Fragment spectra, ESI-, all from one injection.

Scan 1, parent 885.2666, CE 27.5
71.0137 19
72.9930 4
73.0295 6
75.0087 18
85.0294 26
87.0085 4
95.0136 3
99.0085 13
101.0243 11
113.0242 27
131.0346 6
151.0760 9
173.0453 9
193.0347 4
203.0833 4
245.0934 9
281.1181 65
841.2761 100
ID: Ion formula probably C39H49O23-. (p = 0.60).
Peak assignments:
  m/z 71.0137 C3H3O2-
  m/z 72.9930 C2HO3-
  m/z 73.0295 C3H5O2-
  m/z 75.0087 C2H3O3-
  m/z 85.0294 C4H5O2-
  m/z 87.0085 C3H3O3-
  m/z 99.0085 C4H3O3-
  m/z 101.0243 C4H5O3-
  m/z 113.0242 C5H5O3-
  m/z 131.0346 C5H7O4-
  m/z 151.0760 C9H11O2-
  m/z 173.0453 C7H9O5-
  m/z 281.1181 C18H17O3-
  m/z 841.2761 C38H49O21- loss of CO2

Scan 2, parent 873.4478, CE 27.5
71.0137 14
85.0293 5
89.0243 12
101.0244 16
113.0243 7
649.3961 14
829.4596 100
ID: Losses from the precursor: CO2 to 829.4596. Fragments with one fitting formula: 113.0243 C5H5O3-, 101.0244 C4H5O3-, 89.0243 C3H5O3-, 85.0293 C4H5O2-, 71.0137 C3H3O2-.

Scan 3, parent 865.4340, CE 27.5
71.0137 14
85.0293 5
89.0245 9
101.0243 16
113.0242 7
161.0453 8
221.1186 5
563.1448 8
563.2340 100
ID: Fragments with one fitting formula: 113.0242 C5H5O3-, 101.0243 C4H5O3-, 89.0245 C3H5O3-, 71.0137 C3H3O2-.

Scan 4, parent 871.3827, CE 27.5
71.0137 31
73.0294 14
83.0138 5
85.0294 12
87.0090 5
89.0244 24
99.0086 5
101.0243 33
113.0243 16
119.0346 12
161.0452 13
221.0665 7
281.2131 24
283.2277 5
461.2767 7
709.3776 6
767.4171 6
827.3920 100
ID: Ion formula probably C38H63O22-. (p = 0.60).
Peak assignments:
  m/z 71.0137 C3H3O2-
  m/z 73.0294 C3H5O2-
  m/z 83.0138 C4H3O2-
  m/z 85.0294 C4H5O2-
  m/z 87.0090 C3H3O3-
  m/z 89.0244 C3H5O3-
  m/z 99.0086 C4H3O3-
  m/z 101.0243 C4H5O3-
  m/z 113.0243 C5H5O3-
  m/z 119.0346 C4H7O4-
  m/z 161.0452 C6H9O5-
  m/z 221.0665 C8H13O7-
  m/z 281.2131 C17H29O3-
  m/z 283.2277 C17H31O3-
  m/z 461.2767 C23H41O9-
  m/z 827.3920 C37H63O20- loss of CO2

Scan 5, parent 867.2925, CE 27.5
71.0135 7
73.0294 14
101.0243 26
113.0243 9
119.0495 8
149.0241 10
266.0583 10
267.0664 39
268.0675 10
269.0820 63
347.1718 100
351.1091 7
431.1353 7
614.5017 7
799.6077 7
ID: Fragments with one fitting formula: 113.0243 C5H5O3-, 101.0243 C4H5O3-, 73.0294 C3H5O2-, 71.0135 C3H3O2-.

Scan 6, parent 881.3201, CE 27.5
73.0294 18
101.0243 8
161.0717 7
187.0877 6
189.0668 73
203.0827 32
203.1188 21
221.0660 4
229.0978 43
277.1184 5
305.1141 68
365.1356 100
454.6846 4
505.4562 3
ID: Fragments with one fitting formula: 101.0243 C4H5O3-, 73.0294 C3H5O2-.

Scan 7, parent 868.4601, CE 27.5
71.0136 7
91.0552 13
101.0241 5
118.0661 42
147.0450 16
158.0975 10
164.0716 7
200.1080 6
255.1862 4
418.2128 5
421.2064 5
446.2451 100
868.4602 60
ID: Fragments with one fitting formula: 158.0975 C11H12N-, 118.0661 C8H8N-, 101.0241 C4H5O3-, 91.0552 C7H7-, 71.0136 C3H3O2-.

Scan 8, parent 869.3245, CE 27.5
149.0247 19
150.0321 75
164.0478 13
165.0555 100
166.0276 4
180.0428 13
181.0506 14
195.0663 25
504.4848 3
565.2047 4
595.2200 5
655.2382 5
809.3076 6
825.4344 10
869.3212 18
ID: Likely formula C44H54O18 ([M-H]-, ion C44H53O18-). (p = 0.72).
Peak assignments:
  m/z 149.0247 C8H5O3-
  m/z 150.0321 C8H6O3-•
  m/z 164.0478 C9H8O3-•
  m/z 165.0555 C9H9O3-
  m/z 180.0428 C9H8O4-•
  m/z 181.0506 C9H9O4-
  m/z 195.0663 C10H11O4-
  m/z 595.2200 C32H35O11-
  m/z 869.3212 precursor

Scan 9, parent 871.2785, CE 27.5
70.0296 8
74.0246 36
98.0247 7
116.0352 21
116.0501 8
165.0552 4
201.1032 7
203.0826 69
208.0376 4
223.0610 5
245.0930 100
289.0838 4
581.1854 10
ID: Fragments with one fitting formula: 116.0352 C4H6NO3-, 98.0247 C4H4NO2-, 74.0246 C2H4NO2-, 70.0296 C3H4NO-. Commonly read as 74.0246 (glycinate), though other structures fit.

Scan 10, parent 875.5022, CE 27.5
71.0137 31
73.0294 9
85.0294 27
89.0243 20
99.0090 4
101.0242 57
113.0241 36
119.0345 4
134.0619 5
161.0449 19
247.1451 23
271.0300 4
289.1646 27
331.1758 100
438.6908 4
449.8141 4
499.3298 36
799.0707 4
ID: Fragments with one fitting formula: 113.0241 C5H5O3-, 101.0242 C4H5O3-, 89.0243 C3H5O3-, 85.0294 C4H5O2-, 73.0294 C3H5O2-, 71.0137 C3H3O2-. Commonly read as 113.0241 (hexuronic acid or hexose fragment), 89.0243 (lactate), though other structures fit.

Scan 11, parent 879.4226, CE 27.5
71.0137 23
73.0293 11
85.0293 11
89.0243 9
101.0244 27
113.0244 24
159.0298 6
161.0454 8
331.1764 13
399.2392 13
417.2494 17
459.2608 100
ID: Ion formula probably C41H67O20-. (p = 0.72).
Peak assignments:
  m/z 71.0137 C3H3O2-
  m/z 73.0293 C3H5O2-
  m/z 85.0293 C4H5O2-
  m/z 89.0243 C3H5O3-
  m/z 101.0244 C4H5O3-
  m/z 113.0244 C5H5O3-
  m/z 159.0298 C6H7O5-
  m/z 161.0454 C6H9O5-
  m/z 331.1764 C16H27O7-
  m/z 399.2392 C21H35O7-
  m/z 417.2494 C21H37O8-
  m/z 459.2608 C23H39O9-

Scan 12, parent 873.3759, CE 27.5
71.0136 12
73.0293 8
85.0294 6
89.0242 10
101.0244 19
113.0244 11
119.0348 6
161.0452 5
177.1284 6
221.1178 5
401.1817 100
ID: Ion formula probably C41H61O20-. (p = 0.51).
Peak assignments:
  m/z 71.0136 C3H3O2-
  m/z 73.0293 C3H5O2-
  m/z 85.0294 C4H5O2-
  m/z 89.0242 C3H5O3-
  m/z 101.0244 C4H5O3-
  m/z 113.0244 C5H5O3-
  m/z 119.0348 C4H7O4-
  m/z 161.0452 C6H9O5-
  m/z 177.1284 C12H17O-
  m/z 221.1178 C13H17O3-
  m/z 401.1817 C19H29O9-

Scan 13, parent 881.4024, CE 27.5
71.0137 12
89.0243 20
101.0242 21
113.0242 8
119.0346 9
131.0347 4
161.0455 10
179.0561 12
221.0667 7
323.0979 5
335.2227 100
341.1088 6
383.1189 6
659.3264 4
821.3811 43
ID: Ion formula probably C40H65O21-. (p = 0.87).
Peak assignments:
  m/z 71.0137 C3H3O2-
  m/z 89.0243 C3H5O3-
  m/z 101.0242 C4H5O3-
  m/z 113.0242 C5H5O3-
  m/z 119.0346 C4H7O4-
  m/z 161.0455 C6H9O5-
  m/z 179.0561 C6H11O6-
  m/z 221.0667 C8H13O7-
  m/z 323.0979 C12H19O10-
  m/z 335.2227 C20H31O4-
  m/z 341.1088 C12H21O11-
  m/z 383.1189 C14H23O12-
  m/z 821.3811 C38H61O19- loss of C2H4O2

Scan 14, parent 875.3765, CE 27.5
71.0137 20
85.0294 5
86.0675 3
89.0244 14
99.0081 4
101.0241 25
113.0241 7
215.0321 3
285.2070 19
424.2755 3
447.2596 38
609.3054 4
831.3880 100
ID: Losses from the precursor: CO2 to 831.3880. Fragments with one fitting formula: 113.0241 C5H5O3-, 101.0241 C4H5O3-, 89.0244 C3H5O3-, 85.0294 C4H5O2-, 71.0137 C3H3O2-.

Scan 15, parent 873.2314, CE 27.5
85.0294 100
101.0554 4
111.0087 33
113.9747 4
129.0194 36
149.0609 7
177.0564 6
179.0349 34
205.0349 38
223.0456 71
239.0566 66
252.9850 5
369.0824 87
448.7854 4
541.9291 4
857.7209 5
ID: Ion formula probably C37H45O24-. (p = 0.63).
Peak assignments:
  m/z 85.0294 C4H5O2-
  m/z 111.0087 C5H3O3-
  m/z 129.0194 C5H5O4-
  m/z 149.0609 C9H9O2-
  m/z 177.0564 C10H9O3-
  m/z 179.0349 C9H7O4-
  m/z 205.0349 C7H9O7-
  m/z 223.0456 C7H11O8-
  m/z 239.0566 C11H11O6-
  m/z 252.9850 C6H5O11-
  m/z 369.0824 C16H17O10-

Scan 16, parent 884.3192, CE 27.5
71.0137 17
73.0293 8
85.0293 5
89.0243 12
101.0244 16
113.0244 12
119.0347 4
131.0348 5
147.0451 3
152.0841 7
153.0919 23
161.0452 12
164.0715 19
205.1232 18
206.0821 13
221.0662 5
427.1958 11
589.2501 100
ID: Fragments with one fitting formula: 113.0244 C5H5O3-, 101.0244 C4H5O3-, 89.0243 C3H5O3-, 73.0293 C3H5O2-, 71.0137 C3H3O2-.

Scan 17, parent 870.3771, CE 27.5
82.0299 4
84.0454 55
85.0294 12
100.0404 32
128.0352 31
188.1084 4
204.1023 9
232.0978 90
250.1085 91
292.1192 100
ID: Fragments with one fitting formula: 128.0352 C5H6NO3-, 100.0404 C4H6NO2-, 85.0294 C4H5O2-, 84.0454 C4H6NO-.

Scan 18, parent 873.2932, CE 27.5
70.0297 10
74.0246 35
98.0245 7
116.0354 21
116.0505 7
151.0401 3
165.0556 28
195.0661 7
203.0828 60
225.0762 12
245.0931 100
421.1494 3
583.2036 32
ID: Fragments with one fitting formula: 116.0505 C8H6N-, 116.0354 C4H6NO3-, 98.0245 C4H4NO2-, 74.0246 C2H4NO2-, 70.0297 C3H4NO-. Commonly read as 74.0246 (glycinate), though other structures fit.

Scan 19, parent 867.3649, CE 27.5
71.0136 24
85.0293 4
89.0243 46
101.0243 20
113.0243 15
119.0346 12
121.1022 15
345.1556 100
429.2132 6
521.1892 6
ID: Fragments with one fitting formula: 121.1022 C9H13-, 113.0243 C5H5O3-, 101.0243 C4H5O3-, 89.0243 C3H5O3-, 71.0136 C3H3O2-. Commonly read as 89.0243 (lactate), though other structures fit.

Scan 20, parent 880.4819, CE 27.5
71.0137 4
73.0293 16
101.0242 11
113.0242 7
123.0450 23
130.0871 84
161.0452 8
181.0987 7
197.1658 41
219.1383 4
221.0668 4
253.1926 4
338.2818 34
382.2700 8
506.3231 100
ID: Fragments with one fitting formula: 130.0871 C6H12NO2-, 123.0450 C7H7O2-, 113.0242 C5H5O3-, 101.0242 C4H5O3-, 73.0293 C3H5O2-.

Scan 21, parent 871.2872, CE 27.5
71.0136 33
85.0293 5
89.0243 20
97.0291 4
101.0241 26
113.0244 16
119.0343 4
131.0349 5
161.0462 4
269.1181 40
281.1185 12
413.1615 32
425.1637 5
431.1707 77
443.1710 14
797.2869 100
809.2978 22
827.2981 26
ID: Ion formula probably C39H51O22-. (p = 0.63).
Peak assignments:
  m/z 71.0136 C3H3O2-
  m/z 85.0293 C4H5O2-
  m/z 89.0243 C3H5O3-
  m/z 101.0241 C4H5O3-
  m/z 113.0244 C5H5O3-
  m/z 119.0343 C4H7O4-
  m/z 131.0349 C5H7O4-
  m/z 269.1181 C17H17O3-
  m/z 281.1185 C18H17O3-
  m/z 413.1615 C23H25O7-
  m/z 431.1707 C23H27O8-
  m/z 443.1710 C24H27O8-
  m/z 797.2869 C37H49O19- loss of C2H2O3
  m/z 827.2981 C38H51O20- loss of CO2

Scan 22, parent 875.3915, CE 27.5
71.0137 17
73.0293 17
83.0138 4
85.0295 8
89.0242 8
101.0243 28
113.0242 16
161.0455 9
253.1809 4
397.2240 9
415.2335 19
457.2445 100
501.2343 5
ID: Ion formula probably C41H63O20-. (p = 0.84).
Peak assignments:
  m/z 71.0137 C3H3O2-
  m/z 73.0293 C3H5O2-
  m/z 85.0295 C4H5O2-
  m/z 89.0242 C3H5O3-
  m/z 101.0243 C4H5O3-
  m/z 113.0242 C5H5O3-
  m/z 161.0455 C6H9O5-
  m/z 397.2240 C21H33O7-
  m/z 415.2335 C21H35O8-
  m/z 457.2445 C23H37O9-
  m/z 501.2343 C24H37O11-

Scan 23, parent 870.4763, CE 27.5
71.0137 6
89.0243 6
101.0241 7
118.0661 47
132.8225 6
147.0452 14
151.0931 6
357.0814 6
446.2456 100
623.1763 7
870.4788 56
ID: Fragments with one fitting formula: 118.0661 C8H8N-, 101.0241 C4H5O3-, 89.0243 C3H5O3-, 71.0137 C3H3O2-.

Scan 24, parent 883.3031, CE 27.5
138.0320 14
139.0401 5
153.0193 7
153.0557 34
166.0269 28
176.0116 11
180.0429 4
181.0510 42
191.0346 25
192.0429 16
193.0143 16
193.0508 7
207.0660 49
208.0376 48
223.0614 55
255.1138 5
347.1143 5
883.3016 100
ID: Ion formula probably C44H51O19-. (p = 0.53).
Peak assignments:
  m/z 138.0320 C7H6O3-•
  m/z 139.0401 C7H7O3-
  m/z 153.0193 C7H5O4-
  m/z 153.0557 C8H9O3-
  m/z 166.0269 C8H6O4-•
  m/z 181.0510 C9H9O4-
  m/z 191.0346 C10H7O4-
  m/z 192.0429 C10H8O4-•
  m/z 193.0143 C9H5O5-
  m/z 193.0508 C10H9O4-
  m/z 207.0660 C11H11O4-
  m/z 208.0376 C10H8O5-•
  m/z 223.0614 C11H11O5-
  m/z 347.1143 C18H19O7-
  m/z 883.3016 precursor

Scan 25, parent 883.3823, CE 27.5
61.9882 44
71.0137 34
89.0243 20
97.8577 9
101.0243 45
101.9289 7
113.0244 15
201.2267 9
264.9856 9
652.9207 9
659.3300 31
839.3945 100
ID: Losses from the precursor: CO2 to 839.3945. Fragments with one fitting formula: 113.0244 C5H5O3-, 101.0243 C4H5O3-, 89.0243 C3H5O3-, 71.0137 C3H3O2-. Commonly read as 113.0244 (hexuronic acid or hexose fragment), 89.0243 (lactate), though other structures fit.

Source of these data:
Species named by the depositors: Selaginella moellendorffii
MS platform: Q Exactive
Project: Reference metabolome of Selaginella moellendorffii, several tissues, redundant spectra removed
